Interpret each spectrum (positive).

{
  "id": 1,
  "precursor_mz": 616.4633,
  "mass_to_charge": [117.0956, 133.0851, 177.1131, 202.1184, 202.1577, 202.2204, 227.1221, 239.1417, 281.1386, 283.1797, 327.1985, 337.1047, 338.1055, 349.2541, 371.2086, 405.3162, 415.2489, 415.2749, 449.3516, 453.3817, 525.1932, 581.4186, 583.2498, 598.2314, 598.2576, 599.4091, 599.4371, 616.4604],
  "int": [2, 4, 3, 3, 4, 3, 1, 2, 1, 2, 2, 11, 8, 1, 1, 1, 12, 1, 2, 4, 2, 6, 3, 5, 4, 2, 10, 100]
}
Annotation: Precursor loses NH3 to 599.4371. Candidate ion formulas, none certain: C34H66NO6S+ (score 0.26, explains 72%). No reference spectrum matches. RT 0.6 min.

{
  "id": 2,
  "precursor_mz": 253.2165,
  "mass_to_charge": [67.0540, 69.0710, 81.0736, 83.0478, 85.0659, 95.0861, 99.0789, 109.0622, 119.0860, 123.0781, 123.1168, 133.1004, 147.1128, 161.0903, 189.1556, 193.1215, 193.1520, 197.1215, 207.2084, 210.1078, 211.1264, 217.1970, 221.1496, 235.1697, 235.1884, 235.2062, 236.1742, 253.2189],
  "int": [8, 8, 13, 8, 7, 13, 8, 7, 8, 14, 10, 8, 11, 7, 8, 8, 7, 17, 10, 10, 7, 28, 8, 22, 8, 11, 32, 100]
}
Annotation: Precursor loses H2O to 235.2062. Fragments with one fitting formula: 123.1168 C9H15+, 95.0861 C7H11+, 67.0540 C5H7+. No formula scored well. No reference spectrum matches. RT 0.7 min.

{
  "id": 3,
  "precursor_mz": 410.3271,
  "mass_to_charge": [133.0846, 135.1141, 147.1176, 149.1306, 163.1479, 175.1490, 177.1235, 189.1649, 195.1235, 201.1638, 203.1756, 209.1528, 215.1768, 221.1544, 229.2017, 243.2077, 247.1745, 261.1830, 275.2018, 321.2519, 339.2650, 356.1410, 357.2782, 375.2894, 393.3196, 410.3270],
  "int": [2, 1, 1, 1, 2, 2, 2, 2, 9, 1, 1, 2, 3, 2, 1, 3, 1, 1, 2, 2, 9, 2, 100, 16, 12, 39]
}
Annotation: Tentative composition C24H44NO4+. This spectrum alone may not be enough to confirm it. RT 0.7 min.
Peak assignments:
- 357.2782 = C24H37O2+ loss of 2 H2O + NH3
- 375.2894 = C24H39O3+ loss of H2O + NH3
- 410.3270 = C24H44NO4+ (precursor)

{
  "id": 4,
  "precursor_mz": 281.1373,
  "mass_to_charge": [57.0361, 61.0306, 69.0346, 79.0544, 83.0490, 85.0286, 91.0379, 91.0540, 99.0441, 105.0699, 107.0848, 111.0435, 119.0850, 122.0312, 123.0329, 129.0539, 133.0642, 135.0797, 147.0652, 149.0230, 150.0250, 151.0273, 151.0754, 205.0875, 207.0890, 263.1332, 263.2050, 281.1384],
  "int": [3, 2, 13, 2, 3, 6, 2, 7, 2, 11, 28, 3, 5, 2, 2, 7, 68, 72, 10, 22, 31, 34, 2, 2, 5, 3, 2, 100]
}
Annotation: C15H21O5+; most likely C15H20O5 as [M+H]+. No structure assigned. RT 0.8 min.
Peak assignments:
- 83.0490 = C5H7O+
- 85.0286 = C4H5O2+
- 91.0540 = C7H7+
- 105.0699 = C8H9+
- 107.0848 = C8H11+
- 111.0435 = C6H7O2+
- 119.0850 = C9H11+
- 129.0539 = C6H9O3+
- 133.0642 = C9H9O+
- 135.0797 = C9H11O+
- 147.0652 = C6H11O4+
- 149.0230 = C8H5O3+
- 281.1384 = C15H21O5+ (precursor)

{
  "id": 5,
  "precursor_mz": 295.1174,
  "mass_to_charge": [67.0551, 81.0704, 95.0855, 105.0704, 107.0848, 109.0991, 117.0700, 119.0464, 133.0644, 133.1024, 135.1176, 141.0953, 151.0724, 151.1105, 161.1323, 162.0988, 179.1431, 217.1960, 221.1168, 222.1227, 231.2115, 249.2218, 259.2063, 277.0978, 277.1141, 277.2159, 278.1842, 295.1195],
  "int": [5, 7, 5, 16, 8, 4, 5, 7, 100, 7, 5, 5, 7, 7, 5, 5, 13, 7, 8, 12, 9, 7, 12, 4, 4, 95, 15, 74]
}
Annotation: Precursor loses C6H10O5 to 133.0644. Fragments with one fitting formula: 135.1176 C10H15+, 117.0700 C9H9+, 107.0848 C8H11+, 105.0704 C8H9+, 95.0855 C7H11+, 81.0704 C6H9+. No formula scored well. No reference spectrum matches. RT 0.8 min.

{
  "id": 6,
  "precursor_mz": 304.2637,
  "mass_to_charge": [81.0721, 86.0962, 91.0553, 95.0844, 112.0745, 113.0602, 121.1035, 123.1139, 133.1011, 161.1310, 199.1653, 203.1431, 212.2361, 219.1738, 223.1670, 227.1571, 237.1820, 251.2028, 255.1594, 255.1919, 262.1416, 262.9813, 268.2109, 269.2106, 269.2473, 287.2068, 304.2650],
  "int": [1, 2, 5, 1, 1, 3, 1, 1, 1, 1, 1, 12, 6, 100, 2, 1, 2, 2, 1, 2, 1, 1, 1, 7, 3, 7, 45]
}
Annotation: Candidate ion formulas, none certain: C20H34NO+ (score 0.58, explains 44%). If right, neutral C20H33NO, [M+H]+. If C20H34NO+: main product ions: 219.1738 C15H23O+, 212.2361 C14H30N+, 203.1431 C14H19O+. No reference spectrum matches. RT 0.8 min.

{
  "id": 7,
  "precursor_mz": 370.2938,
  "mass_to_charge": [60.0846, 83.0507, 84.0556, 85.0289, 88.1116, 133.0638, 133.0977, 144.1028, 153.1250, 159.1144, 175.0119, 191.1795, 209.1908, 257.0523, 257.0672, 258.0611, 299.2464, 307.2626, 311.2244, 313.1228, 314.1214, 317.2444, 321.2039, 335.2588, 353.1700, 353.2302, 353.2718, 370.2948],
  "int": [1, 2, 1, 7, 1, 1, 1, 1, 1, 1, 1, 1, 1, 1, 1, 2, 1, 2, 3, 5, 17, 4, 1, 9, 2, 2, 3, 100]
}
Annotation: Composition C21H40NO4+; not identified further. RT 0.8 min.

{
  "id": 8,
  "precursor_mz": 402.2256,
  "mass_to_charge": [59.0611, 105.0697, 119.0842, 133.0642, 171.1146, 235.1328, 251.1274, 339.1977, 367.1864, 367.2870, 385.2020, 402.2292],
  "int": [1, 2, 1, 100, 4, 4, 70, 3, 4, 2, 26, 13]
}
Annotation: Tentative composition C23H32NO5+. RT 0.9 min.
Peak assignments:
- 133.0642 = C9H9O+
- 235.1328 = C14H19O3+
- 251.1274 = C14H19O4+
- 385.2020 = C23H29O5+ loss of NH3
- 402.2292 = C23H32NO5+ (precursor)

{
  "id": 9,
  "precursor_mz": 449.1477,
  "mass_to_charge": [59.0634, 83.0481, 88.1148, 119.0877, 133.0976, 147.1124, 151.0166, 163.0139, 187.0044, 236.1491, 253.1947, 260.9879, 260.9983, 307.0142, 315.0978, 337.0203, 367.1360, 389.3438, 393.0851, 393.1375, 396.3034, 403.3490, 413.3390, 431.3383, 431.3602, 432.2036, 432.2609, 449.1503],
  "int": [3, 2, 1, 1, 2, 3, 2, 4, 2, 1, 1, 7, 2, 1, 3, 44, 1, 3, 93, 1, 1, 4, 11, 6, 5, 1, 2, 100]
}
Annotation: Precursor loses C4H8 to 393.0851. Candidate ion formulas, none certain: C21H26N2O7P+ (score 0.17, explains 56%). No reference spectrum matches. RT 0.9 min.

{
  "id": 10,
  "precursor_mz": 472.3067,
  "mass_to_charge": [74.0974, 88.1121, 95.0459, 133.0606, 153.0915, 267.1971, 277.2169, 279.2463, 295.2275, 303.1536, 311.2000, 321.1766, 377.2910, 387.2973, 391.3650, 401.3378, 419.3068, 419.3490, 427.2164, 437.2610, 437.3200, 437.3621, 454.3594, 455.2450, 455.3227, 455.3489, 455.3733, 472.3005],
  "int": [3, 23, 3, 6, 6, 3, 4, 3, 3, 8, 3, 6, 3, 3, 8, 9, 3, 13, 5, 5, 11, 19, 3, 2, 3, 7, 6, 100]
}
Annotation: Fragments with one fitting formula: 88.1121 C5H14N+, 74.0974 C4H12N+. No formula scored well. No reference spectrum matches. RT 1.0 min.

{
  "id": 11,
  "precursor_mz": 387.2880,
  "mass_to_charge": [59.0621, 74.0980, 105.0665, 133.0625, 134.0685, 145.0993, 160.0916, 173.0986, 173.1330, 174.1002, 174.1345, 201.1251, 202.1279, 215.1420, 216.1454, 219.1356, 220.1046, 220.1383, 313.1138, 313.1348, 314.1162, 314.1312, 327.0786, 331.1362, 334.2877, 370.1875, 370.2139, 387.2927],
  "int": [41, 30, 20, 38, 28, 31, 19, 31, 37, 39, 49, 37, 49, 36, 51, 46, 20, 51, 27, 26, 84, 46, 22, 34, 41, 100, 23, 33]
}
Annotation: Fragments with one fitting formula: 173.1330 C13H17+. No formula scored well. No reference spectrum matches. RT 1.0 min.

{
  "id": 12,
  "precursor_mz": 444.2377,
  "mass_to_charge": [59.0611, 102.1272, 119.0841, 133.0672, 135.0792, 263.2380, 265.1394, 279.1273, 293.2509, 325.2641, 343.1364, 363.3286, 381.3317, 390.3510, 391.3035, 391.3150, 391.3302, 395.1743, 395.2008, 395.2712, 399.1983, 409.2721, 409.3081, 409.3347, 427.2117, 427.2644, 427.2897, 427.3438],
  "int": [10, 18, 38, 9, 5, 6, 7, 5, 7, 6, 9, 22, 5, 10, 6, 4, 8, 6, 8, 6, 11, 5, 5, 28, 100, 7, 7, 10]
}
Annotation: Precursor loses NH3 to 427.2117. Fragments with one fitting formula: 102.1272 C6H16N+, 59.0611 C2H7N2+. No formula scored well. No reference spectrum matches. RT 1.0 min.

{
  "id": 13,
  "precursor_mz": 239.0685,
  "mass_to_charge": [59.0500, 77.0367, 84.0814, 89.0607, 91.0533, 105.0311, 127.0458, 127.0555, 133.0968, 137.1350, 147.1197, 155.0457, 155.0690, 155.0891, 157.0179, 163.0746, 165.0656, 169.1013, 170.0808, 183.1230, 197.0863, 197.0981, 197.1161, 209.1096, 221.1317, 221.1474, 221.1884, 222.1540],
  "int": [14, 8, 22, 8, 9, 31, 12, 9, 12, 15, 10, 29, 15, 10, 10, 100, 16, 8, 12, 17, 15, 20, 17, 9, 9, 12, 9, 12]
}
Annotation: Fragments with one fitting formula: 133.0968 C5H13N2O2+, 84.0814 C5H10N+, 59.0500 C3H7O+. Commonly read as 84.0814 (lysine or pipecolate immonium), though other structures fit. No formula scored well. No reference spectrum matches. RT 1.0 min.

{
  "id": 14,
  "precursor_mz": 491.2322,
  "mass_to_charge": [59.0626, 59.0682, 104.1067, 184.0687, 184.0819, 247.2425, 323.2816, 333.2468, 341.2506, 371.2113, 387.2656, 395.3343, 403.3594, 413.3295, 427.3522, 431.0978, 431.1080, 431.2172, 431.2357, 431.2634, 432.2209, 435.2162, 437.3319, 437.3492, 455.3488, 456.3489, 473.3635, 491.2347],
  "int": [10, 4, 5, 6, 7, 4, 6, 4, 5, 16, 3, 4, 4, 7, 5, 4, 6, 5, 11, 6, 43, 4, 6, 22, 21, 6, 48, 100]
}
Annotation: Fragments with one fitting formula: 104.1067 C5H14NO+. No formula scored well. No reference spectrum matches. RT 1.1 min.

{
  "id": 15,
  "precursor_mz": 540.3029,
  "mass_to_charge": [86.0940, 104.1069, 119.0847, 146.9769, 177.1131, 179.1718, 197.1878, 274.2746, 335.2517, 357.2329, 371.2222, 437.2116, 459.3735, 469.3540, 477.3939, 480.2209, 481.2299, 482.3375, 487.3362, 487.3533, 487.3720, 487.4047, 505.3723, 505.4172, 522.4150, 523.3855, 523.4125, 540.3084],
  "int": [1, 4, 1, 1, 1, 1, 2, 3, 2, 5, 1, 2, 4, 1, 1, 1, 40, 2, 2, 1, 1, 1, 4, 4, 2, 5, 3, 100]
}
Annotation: Precursor loses C3H9N to 481.2299. Fragments with one fitting formula: 104.1069 C5H14NO+. No formula scored well. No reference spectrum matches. RT 1.1 min.

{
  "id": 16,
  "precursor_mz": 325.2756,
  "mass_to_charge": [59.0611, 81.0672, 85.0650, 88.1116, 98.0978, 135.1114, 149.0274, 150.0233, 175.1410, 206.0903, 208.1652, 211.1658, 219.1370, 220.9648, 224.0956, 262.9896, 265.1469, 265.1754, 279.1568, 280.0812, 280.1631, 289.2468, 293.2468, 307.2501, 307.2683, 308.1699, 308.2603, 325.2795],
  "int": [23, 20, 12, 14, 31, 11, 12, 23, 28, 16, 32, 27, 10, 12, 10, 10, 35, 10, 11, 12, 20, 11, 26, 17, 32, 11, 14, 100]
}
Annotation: Fragments with one fitting formula: 88.1116 C5H14N+, 85.0650 C5H9O+, 59.0611 C2H7N2+. No formula scored well. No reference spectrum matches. RT 1.1 min.

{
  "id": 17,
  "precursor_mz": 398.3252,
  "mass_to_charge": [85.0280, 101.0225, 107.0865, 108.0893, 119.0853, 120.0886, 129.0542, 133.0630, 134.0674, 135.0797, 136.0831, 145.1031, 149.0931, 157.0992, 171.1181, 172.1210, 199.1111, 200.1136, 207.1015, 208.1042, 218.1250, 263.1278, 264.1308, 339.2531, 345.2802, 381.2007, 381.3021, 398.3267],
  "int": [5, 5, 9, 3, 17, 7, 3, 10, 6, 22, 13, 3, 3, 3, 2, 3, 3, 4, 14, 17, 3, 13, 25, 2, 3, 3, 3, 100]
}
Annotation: Tentative composition C23H44NO4+. RT 1.1 min.

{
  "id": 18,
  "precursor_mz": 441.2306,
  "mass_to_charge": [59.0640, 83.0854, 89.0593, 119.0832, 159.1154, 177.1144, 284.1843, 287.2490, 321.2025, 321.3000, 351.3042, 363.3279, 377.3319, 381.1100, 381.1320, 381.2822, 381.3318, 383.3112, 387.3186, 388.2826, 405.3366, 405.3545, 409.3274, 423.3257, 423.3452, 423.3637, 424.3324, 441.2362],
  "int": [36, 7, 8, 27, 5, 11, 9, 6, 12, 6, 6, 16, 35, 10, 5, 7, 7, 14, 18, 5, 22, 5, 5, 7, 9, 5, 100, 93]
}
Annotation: Fragments with one fitting formula: 89.0593 C4H9O2+, 83.0854 C6H11+. No formula scored well. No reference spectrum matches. RT 1.1 min.

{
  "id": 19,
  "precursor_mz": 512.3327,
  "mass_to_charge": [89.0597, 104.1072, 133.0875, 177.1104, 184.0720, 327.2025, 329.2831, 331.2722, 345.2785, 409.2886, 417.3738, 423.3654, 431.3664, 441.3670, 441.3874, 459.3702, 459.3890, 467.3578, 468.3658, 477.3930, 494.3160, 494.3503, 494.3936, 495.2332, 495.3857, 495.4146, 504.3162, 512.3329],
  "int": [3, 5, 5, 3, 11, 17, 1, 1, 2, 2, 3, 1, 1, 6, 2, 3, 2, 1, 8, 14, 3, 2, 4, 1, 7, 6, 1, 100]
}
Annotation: Tentative composition C24H51NO8P+. RT 1.2 min.

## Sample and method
Method: QTOF positive mode
Run type: pooled QC
Project: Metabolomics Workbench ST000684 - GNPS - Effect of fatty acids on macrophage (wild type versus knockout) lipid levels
